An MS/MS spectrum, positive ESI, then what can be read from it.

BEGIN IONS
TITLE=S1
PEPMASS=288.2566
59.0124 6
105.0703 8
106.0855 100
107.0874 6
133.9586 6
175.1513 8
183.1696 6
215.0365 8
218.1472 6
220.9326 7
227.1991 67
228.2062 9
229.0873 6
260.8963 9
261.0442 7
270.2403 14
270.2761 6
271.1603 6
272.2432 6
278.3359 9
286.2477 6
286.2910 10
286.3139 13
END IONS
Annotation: [M+H]+ of C16H33NO3; a weak lead is Lauryl diethanolamide, CCCCCCCCCCCC(=O)N(CCO)CCO or something close to it. Confidence 0.55. It comes off at 4.3 min.
Peaks:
- 270.2403 C16H32NO2+ loss of H2O
- 227.1991 C14H27O2+ loss of C2H7NO
- 106.0855 C4H12NO2+ loss of C12H22O
- 105.0703 C8H9+ loss of C8H25NO3
- 59.0124 C2H3O2+
Possible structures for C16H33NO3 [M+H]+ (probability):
- 33% Lauryl diethanolamide, CCCCCCCCCCCC(=O)N(CCO)CCO
- 67% something else

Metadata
Organism or sample type: Cyanobacteria
MS platform: maXis
Preparation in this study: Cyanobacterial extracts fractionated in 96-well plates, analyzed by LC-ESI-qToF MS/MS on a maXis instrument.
Method: LC-ESI-qToF MS/MS, maXis
Study: Cyanobacteria
Repository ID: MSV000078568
